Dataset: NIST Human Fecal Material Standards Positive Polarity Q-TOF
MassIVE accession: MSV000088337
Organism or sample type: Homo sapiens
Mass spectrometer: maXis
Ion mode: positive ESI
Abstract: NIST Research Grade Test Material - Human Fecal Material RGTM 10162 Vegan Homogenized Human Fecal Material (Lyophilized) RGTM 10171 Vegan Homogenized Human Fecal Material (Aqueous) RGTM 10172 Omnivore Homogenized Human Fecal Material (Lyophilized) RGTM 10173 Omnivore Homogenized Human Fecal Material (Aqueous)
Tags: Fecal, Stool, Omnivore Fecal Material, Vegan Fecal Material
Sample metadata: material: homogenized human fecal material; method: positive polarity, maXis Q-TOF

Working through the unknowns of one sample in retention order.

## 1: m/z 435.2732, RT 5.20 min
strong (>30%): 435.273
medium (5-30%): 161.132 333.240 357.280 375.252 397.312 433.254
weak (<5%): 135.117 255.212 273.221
Best ion formula, uncertain: C25H39O6+. This scan alone may not settle the call.
Peak assignments: m/z 435.273 C25H39O6+ (precursor); m/z 375.252 C23H35O4+; m/z 357.280 C24H37O2+; m/z 273.221 C19H29O+; m/z 255.212 C19H27+; m/z 161.132 C12H17+; m/z 135.117 C10H15+

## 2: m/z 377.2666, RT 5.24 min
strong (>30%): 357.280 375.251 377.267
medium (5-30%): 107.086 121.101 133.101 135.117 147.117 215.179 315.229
Low-mass fragments fit 147.117 C11H15+, 135.117 C10H15+, 133.101 C10H13+, 121.101 C9H13+, 107.086 C8H11+.

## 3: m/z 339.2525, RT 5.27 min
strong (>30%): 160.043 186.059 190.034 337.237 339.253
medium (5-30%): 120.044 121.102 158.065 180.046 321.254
Best ion formula, uncertain: C20H35O4+. This scan alone may not settle the call. Much of the strong signal is not assigned to this ion.

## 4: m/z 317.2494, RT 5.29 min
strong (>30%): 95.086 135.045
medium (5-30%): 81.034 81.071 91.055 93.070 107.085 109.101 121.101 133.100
Composition C21H33O2+; not identified further. This scan alone may not settle the call.
Peak assignments: m/z 135.045 C8H7O2+; m/z 133.100 C10H13+; m/z 121.101 C9H13+; m/z 109.101 C8H13+; m/z 107.085 C8H11+; m/z 95.086 C7H11+; m/z 93.070 C7H9+; m/z 91.055 C7H7+; m/z 81.071 C6H9+; m/z 81.034 C5H5O+

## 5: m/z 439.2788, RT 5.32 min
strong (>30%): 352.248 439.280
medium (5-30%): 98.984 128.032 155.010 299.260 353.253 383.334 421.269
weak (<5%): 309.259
Likely formula C21H40N2O6 ([M+Na]+, ion C21H40N2NaO6+).
Peak assignments: m/z 439.280 C21H40N2NaO6+ (precursor); m/z 421.269 C21H38N2NaO5+; m/z 352.248 C20H34NO4+; m/z 128.032 C3H7NNaO3+

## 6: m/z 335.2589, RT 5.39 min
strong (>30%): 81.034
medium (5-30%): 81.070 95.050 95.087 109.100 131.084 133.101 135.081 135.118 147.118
Composition C21H35O3+; not identified further. This scan alone may not settle the call.
Peak assignments: m/z 147.118 C11H15+; m/z 135.081 C9H11O+; m/z 133.101 C10H13+; m/z 109.100 C8H13+; m/z 95.050 C6H7O+; m/z 81.070 C6H9+; m/z 81.034 C5H5O+

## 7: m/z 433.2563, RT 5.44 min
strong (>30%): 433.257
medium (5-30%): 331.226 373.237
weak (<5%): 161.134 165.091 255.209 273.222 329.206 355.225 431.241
Best ion formula, uncertain: C23H38NaO6+.
Peak assignments: m/z 433.257 C23H38NaO6+ (precursor); m/z 355.225 C21H32NaO3+; m/z 273.222 C19H29O+; m/z 165.091 C10H13O2+

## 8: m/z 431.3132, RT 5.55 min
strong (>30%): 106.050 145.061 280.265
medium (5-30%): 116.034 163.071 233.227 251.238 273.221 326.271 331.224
[M+H]+ of C22H42N2O6; a weak lead is N-3-hydroxy-13-methyl-hexadecanoyl glycyl-serine, CC(C)CCCCCCCCCCCC(O)CC(=O)NCC(=O)NC(CO)C(=O)O or something close to it.
Peak assignments: m/z 331.224 C16H31N2O5+; m/z 280.265 C18H34NO+; m/z 273.221 C19H29O+; m/z 251.238 C17H31O+; m/z 233.227 C17H29+; m/z 163.071 C5H11N2O4+; m/z 145.061 C5H9N2O3+; m/z 116.034 C4H6NO3+; m/z 106.050 C3H8NO3+
Candidates for C22H42N2O6 [M+H]+, with the chance of each: N-3-hydroxy-13-methyl-hexadecanoyl glycyl-serine, CC(C)CCCCCCCCCCCC(O)CC(=O)NCC(=O)NC(CO)C(=O)O: 63%; CCCCCCCCCCCCCCC(O)CC(=O)NCC(=O)NC(CO)C(=O)O (in silico): 4%; something else: 33%

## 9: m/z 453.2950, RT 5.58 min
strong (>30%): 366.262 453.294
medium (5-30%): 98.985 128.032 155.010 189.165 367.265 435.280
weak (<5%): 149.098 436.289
Best ion formula, uncertain: C22H42N2NaO6+.
Peak assignments: m/z 453.294 C22H42N2NaO6+ (precursor); m/z 366.262 C19H37NNaO4+; m/z 189.165 C14H21+; m/z 128.032 C3H7NNaO3+

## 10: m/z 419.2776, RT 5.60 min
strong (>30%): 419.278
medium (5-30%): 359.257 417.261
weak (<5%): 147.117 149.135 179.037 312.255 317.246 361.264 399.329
Composition C23H40NaO5+; not identified further. This scan alone may not settle the call.

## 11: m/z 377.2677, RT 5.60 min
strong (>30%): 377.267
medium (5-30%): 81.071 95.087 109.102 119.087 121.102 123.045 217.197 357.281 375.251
Best ion formula, uncertain: C21H38NaO4+.
Peak assignments: m/z 377.267 C21H38NaO4+ (precursor); m/z 123.045 C7H7O2+; m/z 121.102 C9H13+; m/z 119.087 C9H11+; m/z 95.087 C7H11+; m/z 81.071 C6H9+

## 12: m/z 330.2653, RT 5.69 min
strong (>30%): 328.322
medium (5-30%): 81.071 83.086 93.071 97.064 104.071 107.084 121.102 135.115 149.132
Best ion formula, uncertain: C18H36NO4+. The call may need more than this one scan. Much of the strong signal is not assigned to this ion.

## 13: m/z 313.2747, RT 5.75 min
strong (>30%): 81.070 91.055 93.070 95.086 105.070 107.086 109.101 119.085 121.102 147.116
Likely formula C19H36O3 ([M+H]+, ion C19H37O3+).
Peak assignments: m/z 121.102 C9H13+; m/z 119.085 C9H11+; m/z 109.101 C8H13+; m/z 107.086 C8H11+; m/z 105.070 C8H9+; m/z 95.086 C7H11+; m/z 93.070 C7H9+; m/z 91.055 C7H7+; m/z 81.070 C6H9+

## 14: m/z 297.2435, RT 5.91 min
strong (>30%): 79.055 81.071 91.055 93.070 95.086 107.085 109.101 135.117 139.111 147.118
Probably FA 18:2;O, C18H32O3, as [M+H]+.
Peak assignments: m/z 147.118 C11H15+; m/z 139.111 C9H15O+; m/z 135.117 C10H15+; m/z 109.101 C8H13+; m/z 107.085 C8H11+; m/z 95.086 C7H11+; m/z 93.070 C7H9+; m/z 91.055 C7H7+; m/z 81.071 C6H9+; m/z 79.055 C6H7+

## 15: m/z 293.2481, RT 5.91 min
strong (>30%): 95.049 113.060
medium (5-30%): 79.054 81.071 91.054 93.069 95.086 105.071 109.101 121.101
Likely formula C19H32O2 ([M+H]+, ion C19H33O2+).
Peak assignments: m/z 121.101 C9H13+; m/z 113.060 C6H9O2+; m/z 109.101 C8H13+; m/z 105.071 C8H9+; m/z 95.086 C7H11+; m/z 95.049 C6H7O+; m/z 93.069 C7H9+; m/z 91.054 C7H7+; m/z 81.071 C6H9+; m/z 79.054 C6H7+

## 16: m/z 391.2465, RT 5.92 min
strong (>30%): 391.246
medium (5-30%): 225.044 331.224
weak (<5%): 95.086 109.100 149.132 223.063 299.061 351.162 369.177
Best ion formula, uncertain: C21H36NaO5+. This scan alone may not settle the call.

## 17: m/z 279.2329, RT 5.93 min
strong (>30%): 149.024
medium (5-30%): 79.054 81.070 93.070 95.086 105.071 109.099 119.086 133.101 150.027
Composition C18H31O2+; not identified further. This scan alone may not settle the call. Much of the strong signal is not assigned to this ion.

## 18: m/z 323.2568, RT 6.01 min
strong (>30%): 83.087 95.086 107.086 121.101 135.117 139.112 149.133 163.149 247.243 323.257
Best ion formula, uncertain: C18H36NaO3+.
Peak assignments: m/z 323.257 C18H36NaO3+ (precursor); m/z 247.243 C18H31+; m/z 163.149 C12H19+; m/z 149.133 C11H17+; m/z 139.112 C9H15O+; m/z 135.117 C10H15+; m/z 121.101 C9H13+; m/z 107.086 C8H11+; m/z 95.086 C7H11+; m/z 83.087 C6H11+
Candidates for C18H36O3 [M+Na]+, with the chance of each: 18-hydroxyoctadecanoic acid, O=C(O)CCCCCCCCCCCCCCCCCO: 24%; 10(S)-Hydroxyoctadecanoic acid, CCCCCCCCC(O)CCCCCCCCC(=O)O: 11%; 9-hydroxy-octadecanoate, CCCCCCCCCC(O)CCCCCCCC(=O)O: 4%; 11-Hydroxystearic acid, CCCCCCCC(O)CCCCCCCCCC(=O)O: 4%; something else: 57%

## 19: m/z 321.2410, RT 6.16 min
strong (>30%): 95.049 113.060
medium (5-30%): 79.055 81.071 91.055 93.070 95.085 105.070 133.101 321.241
Tentatively 10-Oxooctadecanoic acid, CCCCCCCCC(=O)CCCCCCCCC(=O)O (C18H34O3, [M+Na]+). This ion alone may not settle the call.
Peak assignments: m/z 321.241 C18H34NaO3+ (precursor); m/z 133.101 C10H13+; m/z 113.060 C6H9O2+; m/z 105.070 C8H9+; m/z 95.085 C7H11+; m/z 95.049 C6H7O+; m/z 93.070 C7H9+; m/z 91.055 C7H7+; m/z 81.071 C6H9+; m/z 79.055 C6H7+

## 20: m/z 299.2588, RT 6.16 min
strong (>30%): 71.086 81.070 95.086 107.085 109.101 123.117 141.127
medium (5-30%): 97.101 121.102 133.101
Tentatively 10-Oxooctadecanoic acid, CCCCCCCCC(=O)CCCCCCCCC(=O)O (C18H34O3, [M+H]+).
Peak assignments: m/z 141.127 C9H17O+; m/z 133.101 C10H13+; m/z 123.117 C9H15+; m/z 121.102 C9H13+; m/z 109.101 C8H13+; m/z 107.085 C8H11+; m/z 97.101 C7H13+; m/z 95.086 C7H11+; m/z 81.070 C6H9+; m/z 71.086 C5H11+
Candidates for C18H34O3 [M+H]+, with the chance of each: 10-Oxooctadecanoic acid, CCCCCCCCC(=O)CCCCCCCCC(=O)O: 65%; something else: 35%

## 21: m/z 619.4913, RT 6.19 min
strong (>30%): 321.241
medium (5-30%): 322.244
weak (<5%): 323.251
Best ion formula, uncertain: C36H68NaO6+.
Peak assignments: m/z 321.241 C18H34NaO3+

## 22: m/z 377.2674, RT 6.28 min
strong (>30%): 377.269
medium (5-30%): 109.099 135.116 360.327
Best ion formula, uncertain: C21H38NaO4+.

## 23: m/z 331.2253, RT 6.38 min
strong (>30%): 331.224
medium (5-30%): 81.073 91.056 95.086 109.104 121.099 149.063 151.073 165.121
Best ion formula, uncertain: C19H32NaO3+.
Peak assignments: m/z 331.224 C19H32NaO3+ (precursor); m/z 151.073 C7H12NaO2+; m/z 95.086 C7H11+
Candidates for C19H32O3 [M+Na]+, with the chance of each: Isoobtusilactone A, C=C1OC(=O)C(=CCCCCCCCCCCCCC)C1O: 12%; Chaetomellic Acid A Anhydride, CCCCCCCCCCCCCCC1=C(C)C(=O)OC1=O: 6%; something else: 82%

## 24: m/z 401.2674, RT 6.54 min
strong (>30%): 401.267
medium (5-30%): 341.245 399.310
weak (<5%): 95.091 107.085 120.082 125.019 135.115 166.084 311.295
Neutral losses: C2H4O2 to 341.245. Low-mass fragments fit 107.085 C8H11+.

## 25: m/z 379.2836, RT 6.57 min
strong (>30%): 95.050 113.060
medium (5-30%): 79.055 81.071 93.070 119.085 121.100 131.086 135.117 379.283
Likely formula C23H38O4 ([M+H]+, ion C23H39O4+).
Peak assignments: m/z 379.283 C23H39O4+ (precursor); m/z 135.117 C10H15+; m/z 131.086 C10H11+; m/z 119.085 C9H11+; m/z 113.060 C6H9O2+; m/z 95.050 C6H7O+; m/z 93.070 C7H9+; m/z 79.055 C6H7+
Candidates for C23H38O4 [M+H]+, with the chance of each: Persenone A, CCCCCC=CCC=CCCCCCC=CC(=O)CC(O)COC(C)=O: 49%; something else: 51%

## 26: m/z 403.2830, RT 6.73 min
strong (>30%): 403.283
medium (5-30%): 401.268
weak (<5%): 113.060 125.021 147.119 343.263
Likely formula C23H40O4 ([M+Na]+, ion C23H40NaO4+).

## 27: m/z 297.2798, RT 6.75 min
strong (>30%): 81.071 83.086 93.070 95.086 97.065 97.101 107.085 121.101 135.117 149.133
Likely formula C19H36O2 ([M+H]+, ion C19H37O2+). Class: Fatty Acyls.
Peak assignments: m/z 149.133 C11H17+; m/z 135.117 C10H15+; m/z 121.101 C9H13+; m/z 107.085 C8H11+; m/z 97.101 C7H13+; m/z 97.065 C6H9O+; m/z 95.086 C7H11+; m/z 93.070 C7H9+; m/z 83.086 C6H11+; m/z 81.071 C6H9+

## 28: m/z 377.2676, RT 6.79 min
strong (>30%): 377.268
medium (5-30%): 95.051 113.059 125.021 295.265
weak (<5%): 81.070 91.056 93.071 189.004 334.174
Likely formula C21H38O4 ([M+Na]+, ion C21H38NaO4+). This scan alone may not settle the call.
Peak assignments: m/z 377.268 C21H38NaO4+ (precursor); m/z 295.265 C19H35O2+; m/z 125.021 C4H6NaO3+; m/z 113.059 C6H9O2+; m/z 81.070 C6H9+
Candidates for C21H38O4 [M+Na]+, with the chance of each: Persenone B, CCCCCCCCCCCCCC=CC(=O)CC(O)COC(C)=O: 39%; something else: 61%

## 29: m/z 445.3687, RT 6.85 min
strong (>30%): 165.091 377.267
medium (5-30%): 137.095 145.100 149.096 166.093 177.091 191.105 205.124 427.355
Likely formula C29H48O3 ([M+H]+, ion C29H49O3+). This scan alone may not settle the call.
Peak assignments: m/z 177.091 C11H13O2+; m/z 165.091 C10H13O2+; m/z 149.096 C10H13O+; m/z 137.095 C9H13O+

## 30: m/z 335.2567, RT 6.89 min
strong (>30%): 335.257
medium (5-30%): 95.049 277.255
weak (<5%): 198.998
Composition C19H36NaO3+; not identified further. This ion alone may not settle the call.

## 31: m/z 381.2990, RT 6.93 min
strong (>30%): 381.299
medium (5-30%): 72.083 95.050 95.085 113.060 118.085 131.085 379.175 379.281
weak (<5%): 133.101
Low-mass fragments fit 133.101 C10H13+, 131.085 C10H11+, 113.060 C6H9O2+, 95.050 C6H7O+.

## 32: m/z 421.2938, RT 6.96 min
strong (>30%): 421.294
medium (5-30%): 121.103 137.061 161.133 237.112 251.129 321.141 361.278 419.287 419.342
Best ion formula, uncertain: C25H41O5+. This ion alone may not settle the call.

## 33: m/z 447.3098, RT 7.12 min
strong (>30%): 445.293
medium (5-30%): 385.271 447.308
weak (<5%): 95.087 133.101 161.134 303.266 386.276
Candidate ion formulas, none certain: C25H44NaO5+ (score 0.09, explains 59%).

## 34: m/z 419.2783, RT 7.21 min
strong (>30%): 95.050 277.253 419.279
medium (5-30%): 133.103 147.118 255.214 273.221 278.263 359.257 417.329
Neutral losses: C2H4O2 to 359.257, C6H10O4 to 273.221. Low-mass fragments fit 147.118 C11H15+, 95.050 C6H7O+.
